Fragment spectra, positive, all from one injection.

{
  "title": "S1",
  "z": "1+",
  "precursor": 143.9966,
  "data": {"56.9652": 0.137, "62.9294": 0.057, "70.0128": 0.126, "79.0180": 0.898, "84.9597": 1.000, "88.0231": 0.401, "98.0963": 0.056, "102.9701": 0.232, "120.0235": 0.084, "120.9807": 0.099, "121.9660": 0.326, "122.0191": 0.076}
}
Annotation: By mass alone: 79.0180 C5H3O+. Retention time: 4.8 min.

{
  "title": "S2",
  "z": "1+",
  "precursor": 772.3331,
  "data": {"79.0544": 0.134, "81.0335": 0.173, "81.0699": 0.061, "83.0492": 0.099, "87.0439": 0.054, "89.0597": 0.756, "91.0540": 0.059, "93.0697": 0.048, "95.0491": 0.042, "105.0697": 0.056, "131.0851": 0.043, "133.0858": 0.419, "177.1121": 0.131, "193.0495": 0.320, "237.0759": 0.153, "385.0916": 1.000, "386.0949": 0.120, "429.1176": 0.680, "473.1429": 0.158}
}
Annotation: Tentative composition C36H54NO17+. (p = 0.59). Retention time: 4.7 min.
Peaks:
- 79.0544 C6H7+
- 81.0335 C5H5O+
- 81.0699 C6H9+
- 83.0492 C5H7O+
- 87.0439 C4H7O2+
- 89.0597 C4H9O2+
- 91.0540 C7H7+
- 93.0697 C7H9+
- 95.0491 C6H7O+
- 105.0697 C8H9+
- 131.0851 C10H11+
- 177.1121 C8H17O4+
- 193.0495 C10H9O4+
- 237.0759 C12H13O5+
- 385.0916 C20H17O8+
Chance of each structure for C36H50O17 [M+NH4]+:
- O=C(OCCOCCOCCOCCO)c1ccc(C(=O)OCCOCCOC(=O)c2ccc(C(=O)OCCOCCOCCOCCO)cc2)cc1 (in silico), p=10%
- something else, p=90%

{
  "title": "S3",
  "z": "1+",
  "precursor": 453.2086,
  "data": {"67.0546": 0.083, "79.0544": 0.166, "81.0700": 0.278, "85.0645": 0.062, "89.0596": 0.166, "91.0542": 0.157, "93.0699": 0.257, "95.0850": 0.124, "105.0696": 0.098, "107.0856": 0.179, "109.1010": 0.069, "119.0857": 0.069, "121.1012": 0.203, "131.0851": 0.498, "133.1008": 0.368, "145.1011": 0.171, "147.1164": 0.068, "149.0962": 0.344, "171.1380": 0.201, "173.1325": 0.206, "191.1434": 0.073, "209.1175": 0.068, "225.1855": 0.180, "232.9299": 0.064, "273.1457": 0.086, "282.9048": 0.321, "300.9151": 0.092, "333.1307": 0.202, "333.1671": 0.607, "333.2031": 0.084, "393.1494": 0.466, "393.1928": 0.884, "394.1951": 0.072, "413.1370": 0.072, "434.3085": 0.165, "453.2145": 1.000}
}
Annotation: By mass alone: 173.1325 C13H17+, 171.1380 C10H19O2+, 149.0962 C10H13O+, 147.1164 C11H15+, 145.1011 C11H13+, 131.0851 C10H11+, 121.1012 C9H13+, 119.0857 C9H11+, 109.1010 C8H13+, 107.0856 C8H11+, 105.0696 C8H9+, 95.0850 C7H11+, 93.0699 C7H9+, 91.0542 C7H7+, 89.0596 C4H9O2+, 81.0700 C6H9+, 79.0544 C6H7+, 67.0546 C5H7+. Possible markers: 91.0542 (benzyl or tropylium), 89.0596 (polyethylene glycol unit). Retention time: 4.7 min.

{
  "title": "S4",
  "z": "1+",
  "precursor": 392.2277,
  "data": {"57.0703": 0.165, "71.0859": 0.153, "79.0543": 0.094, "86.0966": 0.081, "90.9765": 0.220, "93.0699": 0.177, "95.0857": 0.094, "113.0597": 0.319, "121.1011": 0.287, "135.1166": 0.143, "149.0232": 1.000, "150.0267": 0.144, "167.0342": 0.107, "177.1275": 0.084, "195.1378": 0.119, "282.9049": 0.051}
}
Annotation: C18H34NO8+; most likely C18H30O8 as [M+NH4]+. No structure assigned. Class: Carboxylic acids and derivatives. This scan alone may not settle the call. (p = 0.93). Retention time: 4.8 min.
Peaks:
- 57.0703 C4H9+
- 71.0859 C5H11+
- 79.0543 C6H7+
- 93.0699 C7H9+
- 95.0857 C7H11+
- 113.0597 C6H9O2+
- 121.1011 C9H13+
- 135.1166 C10H15+
- 149.0232 C8H5O3+
- 167.0342 C8H7O4+
- 177.1275 C12H17O+
- 195.1378 C12H19O2+

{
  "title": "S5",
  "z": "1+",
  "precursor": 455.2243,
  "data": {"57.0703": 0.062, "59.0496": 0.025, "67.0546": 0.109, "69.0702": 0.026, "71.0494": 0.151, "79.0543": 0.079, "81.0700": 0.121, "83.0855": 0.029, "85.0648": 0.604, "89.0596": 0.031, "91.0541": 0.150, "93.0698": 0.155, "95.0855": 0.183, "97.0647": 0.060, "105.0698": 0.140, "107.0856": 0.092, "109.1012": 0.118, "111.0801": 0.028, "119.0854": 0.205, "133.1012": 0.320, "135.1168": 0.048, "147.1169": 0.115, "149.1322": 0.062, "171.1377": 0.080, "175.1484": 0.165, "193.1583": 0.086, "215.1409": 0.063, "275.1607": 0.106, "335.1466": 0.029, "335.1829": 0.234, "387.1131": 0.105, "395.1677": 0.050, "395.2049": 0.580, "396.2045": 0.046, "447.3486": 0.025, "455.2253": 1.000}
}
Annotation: C21H36NaO9+; most likely C21H36O9 as [M+Na]+. No structure assigned. (p = 0.78). Retention time: 4.7 min.
Peaks:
- 57.0703 C4H9+
- 59.0496 C3H7O+
- 67.0546 C5H7+
- 69.0702 C5H9+
- 71.0494 C4H7O+
- 79.0543 C6H7+
- 81.0700 C6H9+
- 83.0855 C6H11+
- 85.0648 C5H9O+
- 89.0596 C4H9O2+
- 91.0541 C7H7+
- 93.0698 C7H9+
- 95.0855 C7H11+
- 97.0647 C6H9O+
- 105.0698 C8H9+
- 107.0856 C8H11+
- 109.1012 C8H13+
- 111.0801 C7H11O+
- 119.0854 C9H11+
- 135.1168 C10H15+
- 147.1169 C11H15+
- 149.1322 C11H17+
- 171.1377 C10H19O2+
- 175.1484 C13H19+
- 193.1583 C13H21O+
- 215.1409 C13H20NaO+
- 275.1607 C15H24NaO3+
- 335.1466 C16H24NaO6+
- 335.1829 C17H28NaO5+
- 395.1677 C18H28NaO8+
- 395.2049 C19H32NaO7+
- 455.2253 C21H36NaO9+ (precursor)

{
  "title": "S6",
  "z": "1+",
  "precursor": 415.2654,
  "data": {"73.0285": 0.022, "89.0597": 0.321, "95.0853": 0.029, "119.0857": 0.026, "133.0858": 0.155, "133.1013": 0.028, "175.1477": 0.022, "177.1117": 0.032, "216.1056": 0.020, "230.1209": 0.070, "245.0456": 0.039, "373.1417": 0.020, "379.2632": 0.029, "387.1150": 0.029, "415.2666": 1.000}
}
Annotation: By mass alone: 119.0857 C9H11+, 95.0853 C7H11+, 89.0597 C4H9O2+, 73.0285 C3H5O2+. Possible markers: 89.0597 (polyethylene glycol unit). Retention time: 4.7 min.

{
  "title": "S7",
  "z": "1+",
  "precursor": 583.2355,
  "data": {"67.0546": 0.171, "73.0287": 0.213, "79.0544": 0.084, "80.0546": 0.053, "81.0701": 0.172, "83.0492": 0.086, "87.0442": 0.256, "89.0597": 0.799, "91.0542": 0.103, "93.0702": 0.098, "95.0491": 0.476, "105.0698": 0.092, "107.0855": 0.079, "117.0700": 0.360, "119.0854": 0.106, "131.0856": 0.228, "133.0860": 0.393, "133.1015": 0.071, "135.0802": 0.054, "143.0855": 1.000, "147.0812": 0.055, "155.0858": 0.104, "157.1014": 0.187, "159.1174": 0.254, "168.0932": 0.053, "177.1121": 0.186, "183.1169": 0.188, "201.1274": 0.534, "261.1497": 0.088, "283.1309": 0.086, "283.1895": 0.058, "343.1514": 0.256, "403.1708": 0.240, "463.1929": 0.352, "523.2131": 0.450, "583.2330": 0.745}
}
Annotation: Tentative composition C26H40NaO13+. (p = 0.74). Retention time: 4.7 min.
Peaks:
- 67.0546 C5H7+
- 73.0287 C3H5O2+
- 79.0544 C6H7+
- 81.0701 C6H9+
- 83.0492 C5H7O+
- 87.0442 C4H7O2+
- 89.0597 C4H9O2+
- 91.0542 C7H7+
- 93.0702 C7H9+
- 95.0491 C6H7O+
- 105.0698 C8H9+
- 107.0855 C8H11+
- 117.0700 C9H9+
- 119.0854 C9H11+
- 131.0856 C10H11+
- 135.0802 C9H11O+
- 143.0855 C11H11+
- 147.0812 C10H11O+
- 155.0858 C12H11+
- 157.1014 C12H13+
- 159.1174 C12H15+
- 177.1121 C8H17O4+
- 183.1169 C14H15+
- 201.1274 C14H17O+
- 261.1497 C16H21O3+
- 283.1309 C16H20NaO3+
- 283.1895 C16H27O4+
- 343.1514 C18H24NaO5+
- 403.1708 C20H28NaO7+
- 463.1929 C22H32NaO9+
- 523.2131 C24H36NaO11+
- 583.2330 C26H40NaO13+ (precursor)

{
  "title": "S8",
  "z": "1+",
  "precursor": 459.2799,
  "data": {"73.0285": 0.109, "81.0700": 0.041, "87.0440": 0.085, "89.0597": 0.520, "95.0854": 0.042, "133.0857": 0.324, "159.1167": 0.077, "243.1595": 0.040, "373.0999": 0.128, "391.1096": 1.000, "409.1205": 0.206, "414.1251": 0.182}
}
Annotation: Tentative composition C20H43O11+. Much of the strong signal is not assigned to this ion. Retention time: 4.7 min.

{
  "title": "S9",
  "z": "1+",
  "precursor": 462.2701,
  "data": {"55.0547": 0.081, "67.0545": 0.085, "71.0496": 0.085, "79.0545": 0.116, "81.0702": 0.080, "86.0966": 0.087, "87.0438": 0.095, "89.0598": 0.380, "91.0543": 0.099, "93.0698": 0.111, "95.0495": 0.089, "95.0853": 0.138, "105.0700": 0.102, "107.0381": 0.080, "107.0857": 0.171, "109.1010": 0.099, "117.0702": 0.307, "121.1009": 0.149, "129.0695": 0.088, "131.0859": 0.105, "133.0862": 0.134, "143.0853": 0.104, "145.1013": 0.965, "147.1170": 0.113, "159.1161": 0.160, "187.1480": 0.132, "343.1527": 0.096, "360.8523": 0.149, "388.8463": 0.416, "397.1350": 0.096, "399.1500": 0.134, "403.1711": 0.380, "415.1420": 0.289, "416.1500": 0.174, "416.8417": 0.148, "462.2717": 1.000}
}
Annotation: Tentative composition C22H40NO9+. Another ion of the same compound would help confirm this. (p = 0.59). Retention time: 4.8 min.
Peaks:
- 55.0547 C4H7+
- 67.0545 C5H7+
- 71.0496 C4H7O+
- 79.0545 C6H7+
- 81.0702 C6H9+
- 87.0438 C4H7O2+
- 89.0598 C4H9O2+
- 91.0543 C7H7+
- 93.0698 C7H9+
- 95.0495 C6H7O+
- 95.0853 C7H11+
- 105.0700 C8H9+
- 107.0857 C8H11+
- 109.1010 C8H13+
- 117.0702 C9H9+
- 121.1009 C9H13+
- 129.0695 C10H9+
- 131.0859 C10H11+
- 143.0853 C11H11+
- 145.1013 C11H13+
- 147.1170 C11H15+
- 159.1161 C12H15+
- 187.1480 C14H19+
- 462.2717 C22H40NO9+ (precursor)

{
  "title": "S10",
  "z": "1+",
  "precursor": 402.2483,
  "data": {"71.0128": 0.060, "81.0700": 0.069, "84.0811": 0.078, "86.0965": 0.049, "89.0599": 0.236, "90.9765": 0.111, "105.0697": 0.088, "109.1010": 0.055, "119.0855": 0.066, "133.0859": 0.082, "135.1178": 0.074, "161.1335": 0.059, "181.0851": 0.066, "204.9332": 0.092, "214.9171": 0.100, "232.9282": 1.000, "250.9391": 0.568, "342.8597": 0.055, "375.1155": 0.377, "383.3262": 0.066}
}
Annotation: Tentative composition C20H36NO7+. This scan alone may not settle the call. Much of the strong signal is not assigned to this ion. Retention time: 4.7 min.

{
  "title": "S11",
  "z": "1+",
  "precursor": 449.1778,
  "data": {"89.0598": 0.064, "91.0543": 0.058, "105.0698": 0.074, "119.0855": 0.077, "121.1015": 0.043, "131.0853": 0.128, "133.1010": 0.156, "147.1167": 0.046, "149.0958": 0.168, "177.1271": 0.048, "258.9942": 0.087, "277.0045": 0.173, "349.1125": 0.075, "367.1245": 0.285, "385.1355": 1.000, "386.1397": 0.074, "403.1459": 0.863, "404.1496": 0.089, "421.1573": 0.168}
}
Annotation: By mass alone: 131.0853 C10H11+, 119.0855 C9H11+, 105.0698 C8H9+, 91.0543 C7H7+, 89.0598 C4H9O2+. Retention time: 4.7 min.

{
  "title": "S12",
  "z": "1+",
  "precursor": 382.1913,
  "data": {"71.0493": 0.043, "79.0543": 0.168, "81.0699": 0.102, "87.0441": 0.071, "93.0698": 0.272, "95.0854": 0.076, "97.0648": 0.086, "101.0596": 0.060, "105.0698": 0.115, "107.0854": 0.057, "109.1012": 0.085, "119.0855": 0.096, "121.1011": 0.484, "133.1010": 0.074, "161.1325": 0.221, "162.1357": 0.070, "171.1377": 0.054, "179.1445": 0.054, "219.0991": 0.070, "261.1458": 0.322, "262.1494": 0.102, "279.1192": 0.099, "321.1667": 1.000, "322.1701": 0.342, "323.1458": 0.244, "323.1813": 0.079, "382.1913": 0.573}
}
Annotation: C18H30NaO7+; most likely C18H30O7 as [M+Na]+. No structure assigned. What was isolated is the M+1 isotope of that ion. (p = 0.93). Retention time: 4.7 min.

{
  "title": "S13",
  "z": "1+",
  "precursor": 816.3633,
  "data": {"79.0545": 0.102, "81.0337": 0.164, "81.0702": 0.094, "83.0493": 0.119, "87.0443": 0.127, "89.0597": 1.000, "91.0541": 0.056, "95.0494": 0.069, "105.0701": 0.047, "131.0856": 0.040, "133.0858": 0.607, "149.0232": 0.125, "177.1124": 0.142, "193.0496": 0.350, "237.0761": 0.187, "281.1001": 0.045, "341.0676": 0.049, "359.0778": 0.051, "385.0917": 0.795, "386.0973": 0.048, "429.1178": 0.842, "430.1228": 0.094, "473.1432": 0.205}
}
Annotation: C38H58NO18+; most likely C38H54O18 as [M+NH4]+. No structure assigned. (p = 0.78). Retention time: 4.7 min.
Peaks:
- 79.0545 C6H7+
- 81.0337 C5H5O+
- 81.0702 C6H9+
- 83.0493 C5H7O+
- 87.0443 C4H7O2+
- 89.0597 C4H9O2+
- 91.0541 C7H7+
- 95.0494 C6H7O+
- 105.0701 C8H9+
- 131.0856 C10H11+
- 149.0232 C8H5O3+
- 177.1124 C8H17O4+
- 193.0496 C10H9O4+
- 237.0761 C12H13O5+
- 385.0917 C20H17O8+
- 429.1178 C22H21O9+

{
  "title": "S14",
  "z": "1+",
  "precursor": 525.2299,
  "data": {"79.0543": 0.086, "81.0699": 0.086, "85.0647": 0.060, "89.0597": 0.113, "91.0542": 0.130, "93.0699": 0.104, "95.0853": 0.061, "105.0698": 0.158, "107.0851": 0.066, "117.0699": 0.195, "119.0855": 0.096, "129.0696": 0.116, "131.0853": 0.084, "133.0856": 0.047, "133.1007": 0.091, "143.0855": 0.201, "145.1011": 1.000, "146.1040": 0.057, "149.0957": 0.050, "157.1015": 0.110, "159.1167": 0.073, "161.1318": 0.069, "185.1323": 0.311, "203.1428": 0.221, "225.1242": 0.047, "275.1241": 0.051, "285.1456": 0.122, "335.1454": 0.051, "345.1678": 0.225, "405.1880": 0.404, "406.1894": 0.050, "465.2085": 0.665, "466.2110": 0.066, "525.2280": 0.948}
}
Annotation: C24H38NaO11+; most likely C24H38O11 as [M+Na]+. No structure assigned. (p = 0.78). Retention time: 4.7 min.
Peaks:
- 79.0543 C6H7+
- 81.0699 C6H9+
- 85.0647 C5H9O+
- 89.0597 C4H9O2+
- 91.0542 C7H7+
- 93.0699 C7H9+
- 95.0853 C7H11+
- 105.0698 C8H9+
- 107.0851 C8H11+
- 117.0699 C9H9+
- 119.0855 C9H11+
- 129.0696 C10H9+
- 131.0853 C10H11+
- 143.0855 C11H11+
- 145.1011 C11H13+
- 149.0957 C10H13O+
- 157.1015 C12H13+
- 159.1167 C12H15+
- 161.1318 C12H17+
- 185.1323 C14H17+
- 203.1428 C14H19O+
- 225.1242 C14H18NaO+
- 275.1241 C14H20NaO4+
- 285.1456 C16H22NaO3+
- 335.1454 C16H24NaO6+
- 345.1678 C18H26NaO5+
- 405.1880 C20H30NaO7+
- 465.2085 C22H34NaO9+
- 525.2280 C24H38NaO11+ (precursor)

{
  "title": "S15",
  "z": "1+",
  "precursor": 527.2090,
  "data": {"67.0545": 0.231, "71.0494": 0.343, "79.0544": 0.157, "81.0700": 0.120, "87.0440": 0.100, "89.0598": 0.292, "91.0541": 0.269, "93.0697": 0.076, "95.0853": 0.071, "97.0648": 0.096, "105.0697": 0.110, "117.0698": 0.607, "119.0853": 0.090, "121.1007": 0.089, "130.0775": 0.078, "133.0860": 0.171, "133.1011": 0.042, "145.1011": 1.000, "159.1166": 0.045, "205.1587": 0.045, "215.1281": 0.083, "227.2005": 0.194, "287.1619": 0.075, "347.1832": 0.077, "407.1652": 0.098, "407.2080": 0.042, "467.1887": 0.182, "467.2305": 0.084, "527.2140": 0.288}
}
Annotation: Precursor loses C2H4O2 to 467.1887. By mass alone: 145.1011 C11H13+, 121.1007 C9H13+, 119.0853 C9H11+, 117.0698 C9H9+, 105.0697 C8H9+, 97.0648 C6H9O+, 95.0853 C7H11+, 93.0697 C7H9+, 91.0541 C7H7+, 89.0598 C4H9O2+, 87.0440 C4H7O2+, 81.0700 C6H9+, 79.0544 C6H7+, 71.0494 C4H7O+, 67.0545 C5H7+. Possible markers: 91.0541 (benzyl or tropylium), 89.0598 (polyethylene glycol unit). Ranked ion formulas (unconfirmed): C20H35N2O14+ (score 0.46, explains 97%); C29H35O7S+ (score 0.25, explains 97%). Retention time: 4.7 min.

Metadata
Organism: Homo sapiens
Acquired on: Q Exactive
Study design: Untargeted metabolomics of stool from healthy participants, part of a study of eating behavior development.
Method: C18 RP-UHPLC, Q Exactive, positive mode
Material: stool
Extract: ethanol-water (9:1)
Clinical group: healthy
Dataset: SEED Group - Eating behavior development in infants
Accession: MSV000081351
